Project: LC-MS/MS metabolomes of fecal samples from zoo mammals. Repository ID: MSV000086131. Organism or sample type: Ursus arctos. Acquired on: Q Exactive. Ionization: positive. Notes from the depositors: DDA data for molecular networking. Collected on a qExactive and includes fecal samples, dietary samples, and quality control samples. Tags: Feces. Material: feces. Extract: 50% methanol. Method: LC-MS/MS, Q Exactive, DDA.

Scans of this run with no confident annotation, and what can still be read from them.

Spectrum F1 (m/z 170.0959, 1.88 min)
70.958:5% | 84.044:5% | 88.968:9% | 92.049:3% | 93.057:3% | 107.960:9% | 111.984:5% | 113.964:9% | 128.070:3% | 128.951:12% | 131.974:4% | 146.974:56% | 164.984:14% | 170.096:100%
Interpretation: Reads as inorganic or metal-containing ion.

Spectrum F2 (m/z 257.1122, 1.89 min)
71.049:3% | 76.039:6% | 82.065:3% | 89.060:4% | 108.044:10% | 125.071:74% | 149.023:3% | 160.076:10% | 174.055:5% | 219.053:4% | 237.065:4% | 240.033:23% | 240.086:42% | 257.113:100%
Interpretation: [M+H]+ of C11H16N2O5; best candidate, uncertain: 1-(beta-Ribofuranosyl)-1,4-dihydronicotinamide, NC(=O)C1=CN(C2OC(CO)C(O)C2O)C=CC1.
Candidates for C11H16N2O5 [M+H]+, with the chance of each: 1-(beta-Ribofuranosyl)-1,4-dihydronicotinamide, NC(=O)C1=CN(C2OC(CO)C(O)C2O)C=CC1, p=0.55; NC(=O)C1=CN(C2(O)COC(CO)C2O)C=CC1, p=0.03; something else, p=0.42
Peaks: 76.039 C2H6NO2+; 89.060 C4H9O2+; 108.044 C6H6NO+; 125.071 C6H9N2O+; 149.023 C8H5O3+; 160.076 C10H10NO+ (CH7NO4 lost); 174.055 C10H8NO2+ (CH9NO3 lost); 240.086 C11H14NO5+ (NH3 lost); 257.113 C11H17N2O5+ (precursor)

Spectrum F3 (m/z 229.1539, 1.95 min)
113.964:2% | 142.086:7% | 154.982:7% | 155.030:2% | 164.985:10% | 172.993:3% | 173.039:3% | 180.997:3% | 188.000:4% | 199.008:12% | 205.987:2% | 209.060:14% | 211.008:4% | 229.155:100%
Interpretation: Best ion formula, uncertain: C11H21N2O3+. This spectrum alone may not be enough to confirm it.

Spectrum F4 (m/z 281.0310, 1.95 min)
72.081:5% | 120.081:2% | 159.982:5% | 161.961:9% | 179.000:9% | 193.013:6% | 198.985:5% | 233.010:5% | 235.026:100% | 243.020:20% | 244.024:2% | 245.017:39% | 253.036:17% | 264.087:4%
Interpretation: Precursor loses CO to 253.036, CH2O2 to 235.026. Fragments with one fitting formula: 72.081 C4H10N+.

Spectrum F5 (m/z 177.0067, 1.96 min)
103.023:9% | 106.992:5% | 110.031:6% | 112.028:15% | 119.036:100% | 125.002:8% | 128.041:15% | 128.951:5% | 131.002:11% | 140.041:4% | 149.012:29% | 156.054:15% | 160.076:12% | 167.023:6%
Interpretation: Reads as metal adduct ion. This scan alone may not settle the call.

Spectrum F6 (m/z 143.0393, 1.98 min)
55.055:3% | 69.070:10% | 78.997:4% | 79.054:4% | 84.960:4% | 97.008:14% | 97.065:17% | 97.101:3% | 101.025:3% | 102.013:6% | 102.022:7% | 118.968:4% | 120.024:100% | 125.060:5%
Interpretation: Fragments with one fitting formula: 97.065 C6H9O+, 69.070 C5H9+.

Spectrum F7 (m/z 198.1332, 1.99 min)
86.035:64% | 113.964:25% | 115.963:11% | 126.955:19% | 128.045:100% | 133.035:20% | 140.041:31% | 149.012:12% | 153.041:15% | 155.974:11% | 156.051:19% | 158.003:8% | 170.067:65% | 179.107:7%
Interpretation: Ion formula C7H20NO5+; adduct and structure open. This scan alone may not settle the call. Some main peaks are unassigned, so the spectrum may be mixed.

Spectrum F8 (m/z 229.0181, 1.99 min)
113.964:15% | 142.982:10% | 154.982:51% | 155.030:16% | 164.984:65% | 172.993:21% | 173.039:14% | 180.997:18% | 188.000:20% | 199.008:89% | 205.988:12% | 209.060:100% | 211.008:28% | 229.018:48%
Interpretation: Probably not a sample metabolite as such: iron adduct ion, FeC5H17O4S+. This scan alone may not settle the call.

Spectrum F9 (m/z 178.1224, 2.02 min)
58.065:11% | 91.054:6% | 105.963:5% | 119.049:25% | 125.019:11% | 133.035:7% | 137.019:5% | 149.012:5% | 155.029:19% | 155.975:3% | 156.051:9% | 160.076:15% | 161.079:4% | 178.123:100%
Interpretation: Best ion formula, uncertain: C11H16NO+.

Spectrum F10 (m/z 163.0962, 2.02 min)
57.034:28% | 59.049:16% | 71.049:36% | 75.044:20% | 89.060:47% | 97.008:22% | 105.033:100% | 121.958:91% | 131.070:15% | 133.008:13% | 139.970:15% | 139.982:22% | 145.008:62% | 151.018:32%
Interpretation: Best ion formula, uncertain: C7H15O4+.

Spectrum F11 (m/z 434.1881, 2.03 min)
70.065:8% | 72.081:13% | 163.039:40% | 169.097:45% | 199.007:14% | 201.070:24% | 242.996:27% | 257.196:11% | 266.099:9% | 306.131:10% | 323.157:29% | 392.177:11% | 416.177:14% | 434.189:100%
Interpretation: Likely formula C17H31N5O4S2 ([M+H]+, ion C17H32N5O4S2+). This scan alone may not settle the call.
Peaks: 70.065 C4H8N+; 72.081 C4H10N+; 163.039 C9H7O3+; 169.097 C8H13N2O2+; 266.099 C9H20N3O2S2+; 306.131 C12H24N3O2S2+; 323.157 C12H27N4O2S2+; 392.177 C15H30N5O3S2+ (C2H2O lost); 416.177 C17H30N5O3S2+ (H2O lost); 434.189 C17H32N5O4S2+ (precursor)

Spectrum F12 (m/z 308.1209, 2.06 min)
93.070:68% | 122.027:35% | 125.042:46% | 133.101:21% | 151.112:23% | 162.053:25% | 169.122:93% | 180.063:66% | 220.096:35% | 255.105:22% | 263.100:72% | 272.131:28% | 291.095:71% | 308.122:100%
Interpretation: Best ion formula, uncertain: C12H19N3NaO5+.
Peaks: 93.070 C7H9+; 133.101 C10H13+; 151.112 C10H15O+; 162.053 C7H9NNaO2+; 169.122 C10H17O2+; 180.063 C7H11NNaO3+; 220.096 C12H14NO3+ (H5N2NaO2 lost); 263.100 C11H16N2NaO4+ (CH3NO lost); 291.095 C12H16N2NaO5+ (NH3 lost); 308.122 C12H19N3NaO5+ (precursor)

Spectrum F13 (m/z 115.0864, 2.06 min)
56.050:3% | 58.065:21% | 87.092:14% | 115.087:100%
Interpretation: [M+H]+ of C5H10N2O; best candidate, uncertain: 1,3-Dimethyl-2-imidazolidinone, CN1CCN(C)C1=O.
Candidates for C5H10N2O [M+H]+, with the chance of each: 1,3-Dimethyl-2-imidazolidinone, CN1CCN(C)C1=O, p=0.68; 1-methylpiperazin-2-one, CN1CCNCC1=O, p=0.07; something else, p=0.25
Peaks: 56.050 C3H6N+ (C2H5NO lost); 58.065 C3H8N+ (C2H3NO lost); 87.092 C4H11N2+ (CO lost); 115.087 C5H11N2O+ (precursor)

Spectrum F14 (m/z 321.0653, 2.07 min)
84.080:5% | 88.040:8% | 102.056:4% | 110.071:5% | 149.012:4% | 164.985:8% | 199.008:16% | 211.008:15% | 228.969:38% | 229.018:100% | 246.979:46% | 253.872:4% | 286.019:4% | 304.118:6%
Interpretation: Probably not a sample metabolite as such: iron adduct ion, FeC15H18N2ONa+. This scan alone may not settle the call.

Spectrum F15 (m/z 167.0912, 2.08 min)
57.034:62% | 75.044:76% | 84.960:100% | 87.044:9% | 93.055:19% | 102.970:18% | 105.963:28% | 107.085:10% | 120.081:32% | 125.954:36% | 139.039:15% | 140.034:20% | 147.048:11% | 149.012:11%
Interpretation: Fragments with one fitting formula: 93.055 C3H9O3+, 75.044 C3H7O2+.

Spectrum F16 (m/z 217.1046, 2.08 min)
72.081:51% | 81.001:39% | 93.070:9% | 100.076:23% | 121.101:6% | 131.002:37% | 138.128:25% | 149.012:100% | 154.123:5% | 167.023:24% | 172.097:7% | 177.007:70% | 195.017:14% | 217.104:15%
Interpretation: Fragments with one fitting formula: 172.097 C8H14NO3+, 100.076 C5H10NO+, 93.070 C7H9+, 72.081 C4H10N+.

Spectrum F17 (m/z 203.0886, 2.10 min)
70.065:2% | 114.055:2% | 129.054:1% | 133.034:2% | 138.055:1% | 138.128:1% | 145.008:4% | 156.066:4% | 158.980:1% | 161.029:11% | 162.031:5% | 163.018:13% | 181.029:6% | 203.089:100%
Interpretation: Fragments with one fitting formula: 156.066 C7H10NO3+, 129.054 C6H9O3+, 70.065 C4H8N+.

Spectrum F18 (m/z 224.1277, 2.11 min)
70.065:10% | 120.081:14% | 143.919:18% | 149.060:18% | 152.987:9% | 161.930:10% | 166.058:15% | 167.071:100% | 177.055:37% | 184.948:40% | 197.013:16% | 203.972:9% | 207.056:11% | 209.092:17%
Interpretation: Best ion formula, uncertain: C12H18NO3+. This scan alone may not settle the call. Some main peaks are unassigned, so the spectrum may be mixed.

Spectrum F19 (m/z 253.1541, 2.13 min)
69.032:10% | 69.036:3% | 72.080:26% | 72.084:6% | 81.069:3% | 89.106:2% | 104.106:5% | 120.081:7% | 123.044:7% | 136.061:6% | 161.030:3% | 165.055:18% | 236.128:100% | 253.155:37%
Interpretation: Precursor loses NH3 to 236.128. Candidate ion formulas, none certain: C13H21N2O3+ (42% of fragment height). Top candidate: [M+H]+ of C13H20N2O3. If C13H21N2O3+: fragment formulas: 236.128 C13H18NO3+, 165.055 C9H9O3+, 123.044 C7H7O2+, 120.081 C8H10N+.

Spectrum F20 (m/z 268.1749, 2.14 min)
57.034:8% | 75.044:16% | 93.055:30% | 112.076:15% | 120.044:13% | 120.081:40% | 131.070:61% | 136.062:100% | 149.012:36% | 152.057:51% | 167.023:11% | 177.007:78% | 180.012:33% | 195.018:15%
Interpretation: Fragments with one fitting formula: 136.062 C5H6N5+, 120.081 C8H10N+, 93.055 C3H9O3+, 75.044 C3H7O2+, 57.034 C3H5O+. Possible markers: 136.062 (protonated adenine), 120.081 (phenylalanine immonium).

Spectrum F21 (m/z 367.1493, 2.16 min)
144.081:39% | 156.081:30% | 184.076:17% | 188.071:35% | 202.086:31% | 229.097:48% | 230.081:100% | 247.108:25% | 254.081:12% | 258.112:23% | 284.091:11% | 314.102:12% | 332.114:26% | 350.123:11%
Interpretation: Likely 1-beta-D-Glucopyranosyl-L-tryptophan, NC(Cc1cn(C2OC(CO)C(O)C(O)C2O)c2ccccc12)C(=O)O or a close isomer (C17H22N2O7, [M+H]+).
Candidates for C17H22N2O7 [M+H]+, with the chance of each: Tryptophan 2-C-mannoside, NC(Cc1c(C2OC(CO)C(O)C(O)C2O)[nH]c2ccccc12)C(=O)O, p=0.30; O=C(O)C1Cc2c([nH]c3ccccc23)C(C(O)C(O)C(O)C(O)CO)N1, p=0.12; 1-beta-D-Glucopyranosyl-L-tryptophan, NC(Cc1cn(C2OC(CO)C(O)C(O)C2O)c2ccccc12)C(=O)O, p=0.10; something else, p=0.48
Peaks: 144.081 C10H10N+; 156.081 C11H10N+; 184.076 C12H10NO+; 188.071 C11H10NO2+; 202.086 C12H12NO2+; 229.097 C13H13N2O2+; 230.081 C13H12NO3+; 247.108 C13H15N2O3+; 254.081 C15H12NO3+; 258.112 C15H16NO3+; 284.091 C16H14NO4+ (CH9NO3 lost); 314.102 C17H16NO5+ (2 H2O + NH3 lost); 332.114 C17H18NO6+ (H2O + NH3 lost); 350.123 C17H20NO7+ (NH3 lost)

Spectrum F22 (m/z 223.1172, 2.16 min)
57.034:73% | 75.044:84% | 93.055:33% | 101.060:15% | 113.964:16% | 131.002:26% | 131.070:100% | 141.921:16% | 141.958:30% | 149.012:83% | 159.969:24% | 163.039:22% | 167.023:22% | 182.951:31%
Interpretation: Best ion formula, uncertain: C9H19O6+. This spectrum alone may not be enough to confirm it.

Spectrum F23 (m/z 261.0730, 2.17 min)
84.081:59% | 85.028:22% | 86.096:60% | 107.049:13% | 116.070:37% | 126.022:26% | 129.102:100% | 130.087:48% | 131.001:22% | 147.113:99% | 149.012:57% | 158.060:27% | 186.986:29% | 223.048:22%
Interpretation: Fragments with one fitting formula: 130.087 C6H12NO2+, 129.102 C6H13N2O+, 116.070 C5H10NO2+, 107.049 C7H7O+, 86.096 C5H12N+, 85.028 C4H5O2+, 84.081 C5H10N+. Possible markers: 86.096 (leucine or isoleucine immonium), 84.081 (lysine or pipecolate immonium).

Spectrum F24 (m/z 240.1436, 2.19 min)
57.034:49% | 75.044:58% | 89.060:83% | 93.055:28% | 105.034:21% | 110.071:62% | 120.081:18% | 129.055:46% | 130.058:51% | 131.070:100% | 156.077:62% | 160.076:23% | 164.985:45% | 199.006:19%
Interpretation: Best ion formula, uncertain: C9H22NO6+.
Peaks: 57.034 C3H5O+; 75.044 C3H7O2+; 89.060 C4H9O2+; 93.055 C3H9O3+; 105.034 C7H5O+; 129.055 C6H9O3+; 131.070 C6H11O3+

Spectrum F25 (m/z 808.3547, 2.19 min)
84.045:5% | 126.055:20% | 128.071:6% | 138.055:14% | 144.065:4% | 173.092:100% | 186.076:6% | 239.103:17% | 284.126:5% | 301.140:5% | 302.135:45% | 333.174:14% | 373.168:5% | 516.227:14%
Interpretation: Tentatively CC(=O)NC1C(O)OC(CO)C(O)C1OC(C)C(=O)NC(C)C(=O)NC(CCC(=O)NC(CCCC(N)C(=O)O)C(=O)NC(C)C(=O)NC(C)C(=O)O)C(=O)O or a related isomer (C32H53N7O17, [M+H]+).
Candidates for C32H53N7O17 [M+H]+, with the chance of each: CC(=O)NC1C(O)OC(CO)C(O)C1OC(C)C(=O)NC(C)C(=O)NC(CCC(=O)NC(CCCC(N)C(=O)O)C(=O)NC(C)C(=O)NC(C)C(=O)O)C(=O)O, p=0.60; something else, p=0.40
Peaks: 84.045 C4H6NO+; 126.055 C6H8NO2+; 128.071 C6H10NO2+; 138.055 C7H8NO2+; 144.065 C6H10NO3+; 173.092 C7H13N2O3+; 186.076 C8H12NO4+; 239.103 C11H15N2O4+; 301.140 C13H21N2O6+; 333.174 C11H23N7O5+•; 373.168 C10H25N6O9+

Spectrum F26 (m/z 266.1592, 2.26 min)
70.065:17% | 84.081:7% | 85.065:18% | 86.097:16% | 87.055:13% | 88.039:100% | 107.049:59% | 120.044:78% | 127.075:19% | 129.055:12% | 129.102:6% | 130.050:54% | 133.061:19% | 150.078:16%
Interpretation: Precursor loses C6H12O6 to 86.097. Fragments with one fitting formula: 129.102 C6H13N2O+, 107.049 C7H7O+, 88.039 C3H6NO2+, 87.055 C3H7N2O+, 86.097 C5H12N+, 85.065 C5H9O+, 84.081 C5H10N+, 70.065 C4H8N+. Possible markers: 86.097 (leucine or isoleucine immonium), 70.065 (proline immonium).

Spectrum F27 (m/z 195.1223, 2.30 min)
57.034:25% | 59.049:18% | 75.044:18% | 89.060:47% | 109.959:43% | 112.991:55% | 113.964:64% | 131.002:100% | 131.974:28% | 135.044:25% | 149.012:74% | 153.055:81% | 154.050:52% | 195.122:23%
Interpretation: Best ion formula, uncertain: C8H19O5+. Some main peaks are unassigned, so the spectrum may be mixed.

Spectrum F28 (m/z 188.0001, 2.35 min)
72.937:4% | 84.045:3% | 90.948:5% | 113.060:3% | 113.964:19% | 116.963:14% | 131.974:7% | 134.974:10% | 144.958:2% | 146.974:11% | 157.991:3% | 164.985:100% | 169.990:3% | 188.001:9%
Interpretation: Reads as inorganic or metal-containing ion.

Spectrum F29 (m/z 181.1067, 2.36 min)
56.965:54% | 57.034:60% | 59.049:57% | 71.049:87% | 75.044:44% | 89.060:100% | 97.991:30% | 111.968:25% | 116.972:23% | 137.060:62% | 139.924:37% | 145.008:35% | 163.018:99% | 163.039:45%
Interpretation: Likely formula C7H16O5 ([M+H]+, ion C7H17O5+). Some main peaks are unassigned, so the spectrum may be mixed.
